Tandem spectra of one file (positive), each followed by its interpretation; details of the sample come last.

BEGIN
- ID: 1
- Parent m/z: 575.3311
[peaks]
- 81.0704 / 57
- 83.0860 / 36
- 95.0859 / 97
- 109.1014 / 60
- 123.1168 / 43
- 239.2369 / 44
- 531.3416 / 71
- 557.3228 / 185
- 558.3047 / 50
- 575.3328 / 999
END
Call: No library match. Ranked ion formulas (unconfirmed): C31H47N2O8+ (94% of fragment height). If C31H47N2O8+: assigned ions: 558.3047 C31H44NO8+, 557.3228 C31H45N2O7+, 531.3416 C30H47N2O6+, 239.2369 C16H31O+, 123.1168 C9H15+, 109.1014 C8H13+, 95.0859 C7H11+, 83.0860 C6H11+, 81.0704 C6H9+. Losses from the precursor: NH3 to 558.3047, H2O to 557.3228, CO2 to 531.3416. Eluted at 363 s.

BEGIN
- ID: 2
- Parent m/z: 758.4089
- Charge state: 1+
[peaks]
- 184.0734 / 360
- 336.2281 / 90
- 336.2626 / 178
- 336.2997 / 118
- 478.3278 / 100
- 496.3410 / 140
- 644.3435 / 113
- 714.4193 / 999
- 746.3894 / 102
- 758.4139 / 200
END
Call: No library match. Ranked ion formulas (unconfirmed): C39H61NNaO12+ (87% of fragment height). Losses from the precursor: CO2 to 714.4193. Eluted at 370 s.

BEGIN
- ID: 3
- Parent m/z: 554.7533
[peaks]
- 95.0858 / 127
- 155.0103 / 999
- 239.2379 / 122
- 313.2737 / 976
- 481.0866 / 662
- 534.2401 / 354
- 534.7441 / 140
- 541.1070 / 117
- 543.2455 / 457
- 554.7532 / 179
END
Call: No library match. No formula scored well. By mass alone: 95.0858 C7H11+. Eluted at 386 s.

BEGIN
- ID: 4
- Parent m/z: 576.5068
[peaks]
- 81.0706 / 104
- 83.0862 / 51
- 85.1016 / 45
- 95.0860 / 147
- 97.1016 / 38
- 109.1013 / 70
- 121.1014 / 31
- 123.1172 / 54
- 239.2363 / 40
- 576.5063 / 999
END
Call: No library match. No formula scored well. By mass alone: 123.1172 C9H15+, 121.1014 C9H13+, 109.1013 C8H13+, 97.1016 C7H13+, 95.0860 C7H11+, 85.1016 C6H13+. Eluted at 405 s.

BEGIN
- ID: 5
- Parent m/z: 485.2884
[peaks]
- 155.0102 / 76 <C3H8O5P+>
- 313.2735 / 999 <C19H37O3+ (loss of C3H9O6P)>
- 424.9506 / 185
- 438.9662 / 94
- 442.9611 / 45
- 449.2657 / 60 <C22H42O7P+ (loss of 2 H2O)>
- 452.9823 / 92
- 456.9767 / 81
- 470.9930 / 193
END
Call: Likely the lipid LPG 16:0 (C22H45O9P, [M+H]+). Eluted at 442 s.

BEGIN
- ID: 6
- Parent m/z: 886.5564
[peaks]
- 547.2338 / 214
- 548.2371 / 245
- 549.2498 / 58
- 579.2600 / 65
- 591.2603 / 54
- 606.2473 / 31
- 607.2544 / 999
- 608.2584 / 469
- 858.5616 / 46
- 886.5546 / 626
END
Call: Tentatively Pheophytin-b, C=Cc1c(C)c2cc3nc(c4c5[nH]c(cc6nc(cc1[nH]2)C(C=O)=C6CC)c(C)c5C(=O)C4C(=O)OC)C(CCC(=O)OCC=C(C)CCCC(C)CCCC(C)CCCC(C)C)C3C or a related isomer (C55H72N4O6, [M+H]+). Class: Tetrapyrroles and derivatives. The selected precursor is its M+1 isotope peak. Eluted at 499 s.

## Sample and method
Source: Strophostyles helvola
MS platform: Orbitrap Fusion
Setting: botanical garden, adult live plants
Data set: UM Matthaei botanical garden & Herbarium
